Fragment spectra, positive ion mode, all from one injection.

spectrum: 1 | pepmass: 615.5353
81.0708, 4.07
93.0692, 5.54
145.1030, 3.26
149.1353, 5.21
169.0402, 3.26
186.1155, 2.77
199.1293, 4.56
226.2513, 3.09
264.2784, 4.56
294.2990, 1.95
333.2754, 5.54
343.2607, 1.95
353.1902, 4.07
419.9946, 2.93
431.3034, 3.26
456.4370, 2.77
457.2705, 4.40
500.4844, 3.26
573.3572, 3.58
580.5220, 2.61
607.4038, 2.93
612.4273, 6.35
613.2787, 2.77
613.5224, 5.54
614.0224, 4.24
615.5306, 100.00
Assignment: Ion formula probably C40H71O4+. Retention 9.8 min.

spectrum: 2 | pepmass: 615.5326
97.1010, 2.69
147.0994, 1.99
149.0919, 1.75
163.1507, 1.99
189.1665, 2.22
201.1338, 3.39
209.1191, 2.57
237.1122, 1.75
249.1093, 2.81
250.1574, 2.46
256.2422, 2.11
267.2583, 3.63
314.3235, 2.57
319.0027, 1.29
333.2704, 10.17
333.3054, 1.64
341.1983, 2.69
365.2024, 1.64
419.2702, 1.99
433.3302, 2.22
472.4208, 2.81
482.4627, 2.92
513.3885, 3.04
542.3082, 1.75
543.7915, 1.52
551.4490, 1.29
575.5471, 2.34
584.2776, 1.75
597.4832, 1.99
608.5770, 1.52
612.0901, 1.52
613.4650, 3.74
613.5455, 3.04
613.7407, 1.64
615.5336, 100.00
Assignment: Fragments with one fitting formula: 149.0919 C5H13N2O3+, 97.1010 C7H13+. Retention 9.8 min.

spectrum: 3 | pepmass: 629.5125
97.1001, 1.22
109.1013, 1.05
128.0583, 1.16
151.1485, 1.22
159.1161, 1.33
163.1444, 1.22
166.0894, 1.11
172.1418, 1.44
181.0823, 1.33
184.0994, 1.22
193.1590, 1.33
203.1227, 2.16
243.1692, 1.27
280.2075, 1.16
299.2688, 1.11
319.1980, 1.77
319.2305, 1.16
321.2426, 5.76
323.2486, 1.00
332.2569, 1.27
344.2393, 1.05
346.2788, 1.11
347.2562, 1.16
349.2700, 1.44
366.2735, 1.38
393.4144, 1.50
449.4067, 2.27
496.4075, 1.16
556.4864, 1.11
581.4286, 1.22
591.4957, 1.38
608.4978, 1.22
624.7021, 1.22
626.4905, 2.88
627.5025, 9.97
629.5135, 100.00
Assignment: Fragments with one fitting formula: 159.1161 C12H15+, 97.1001 C7H13+. Retention 9.8 min.

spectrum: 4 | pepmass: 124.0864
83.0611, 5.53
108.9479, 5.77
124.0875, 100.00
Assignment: Composition C6H10N3+; not identified further. A better scan would help confirm this. Retention 9.9 min.

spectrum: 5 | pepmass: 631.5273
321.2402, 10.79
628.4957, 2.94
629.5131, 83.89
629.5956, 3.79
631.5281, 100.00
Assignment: Ion formula probably C40H71O5+. A better scan would help confirm this. Retention 9.9 min.

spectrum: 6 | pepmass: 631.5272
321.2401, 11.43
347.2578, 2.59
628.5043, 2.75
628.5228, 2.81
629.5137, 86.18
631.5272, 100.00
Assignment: Ion formula probably C40H71O5+. A better scan would help confirm this. Retention 9.9 min.

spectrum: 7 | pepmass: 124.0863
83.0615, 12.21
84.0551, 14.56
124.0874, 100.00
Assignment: Ion formula probably C6H10N3+. A better scan would help confirm this. Retention 9.9 min.
Peak assignments: 84.0551 = C3H6N3+ loss of C3H4 | 124.0874 = C6H10N3+ (precursor)

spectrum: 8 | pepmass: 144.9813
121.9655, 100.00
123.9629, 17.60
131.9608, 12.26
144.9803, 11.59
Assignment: Likely inorganic or metal-containing ion. Retention 9.9 min.

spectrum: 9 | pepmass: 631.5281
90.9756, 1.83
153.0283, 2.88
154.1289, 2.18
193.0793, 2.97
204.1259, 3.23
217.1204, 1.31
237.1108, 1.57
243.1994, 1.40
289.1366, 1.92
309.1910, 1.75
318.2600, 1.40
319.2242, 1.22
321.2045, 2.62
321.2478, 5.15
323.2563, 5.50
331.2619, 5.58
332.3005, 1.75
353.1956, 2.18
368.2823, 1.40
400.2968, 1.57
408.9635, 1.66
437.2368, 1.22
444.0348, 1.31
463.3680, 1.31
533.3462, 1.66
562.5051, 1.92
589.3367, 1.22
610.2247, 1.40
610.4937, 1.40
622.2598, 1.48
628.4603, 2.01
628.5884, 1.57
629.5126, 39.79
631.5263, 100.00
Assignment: Ion formula probably C40H71O5+. A better scan would help confirm this. Retention 9.9 min.

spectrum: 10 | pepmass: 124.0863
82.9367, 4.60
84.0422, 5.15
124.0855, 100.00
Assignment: Ion formula probably C6H10N3+. A better scan would help confirm this. Retention 9.9 min.

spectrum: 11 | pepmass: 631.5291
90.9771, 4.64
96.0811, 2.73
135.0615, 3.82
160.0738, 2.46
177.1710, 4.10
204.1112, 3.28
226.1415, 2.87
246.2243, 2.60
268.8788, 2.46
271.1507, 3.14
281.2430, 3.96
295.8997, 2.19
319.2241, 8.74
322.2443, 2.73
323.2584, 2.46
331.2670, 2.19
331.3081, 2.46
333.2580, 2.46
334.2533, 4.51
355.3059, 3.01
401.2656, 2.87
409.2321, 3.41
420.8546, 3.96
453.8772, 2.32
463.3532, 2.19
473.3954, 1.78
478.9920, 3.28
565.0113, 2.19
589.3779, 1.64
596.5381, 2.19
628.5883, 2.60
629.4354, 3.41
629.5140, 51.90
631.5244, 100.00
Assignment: Ion formula probably C40H71O5+. A better scan would help confirm this. Retention 9.9 min.

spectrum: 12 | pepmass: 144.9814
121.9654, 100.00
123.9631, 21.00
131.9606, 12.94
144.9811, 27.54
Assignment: Likely inorganic or metal-containing ion. Retention 9.9 min.

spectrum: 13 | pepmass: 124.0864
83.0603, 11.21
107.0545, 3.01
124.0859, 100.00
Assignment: Composition C6H10N3+; not identified further. A better scan would help confirm this. Retention 10.0 min.
Peak assignments: 83.0603 = C4H7N2+ loss of C2H3N | 124.0859 = C6H10N3+ (precursor)

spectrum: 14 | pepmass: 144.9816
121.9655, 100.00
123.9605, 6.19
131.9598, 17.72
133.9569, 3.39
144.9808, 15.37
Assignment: Likely inorganic or metal-containing ion. Retention 10.0 min.

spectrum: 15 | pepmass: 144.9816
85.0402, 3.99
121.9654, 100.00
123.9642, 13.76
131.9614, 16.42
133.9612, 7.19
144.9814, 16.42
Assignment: Likely inorganic or metal-containing ion. Retention 10.0 min.

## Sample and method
Species: Homo sapiens
Instrument: maXis
Study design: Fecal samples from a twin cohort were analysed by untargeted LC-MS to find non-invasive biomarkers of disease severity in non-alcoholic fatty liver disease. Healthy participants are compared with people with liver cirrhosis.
Sample: clinical group: healthy; extract: methanol-water (1:1); material: feces; method: reverse phase C18, ESI positive, maXis II
Project: twin study
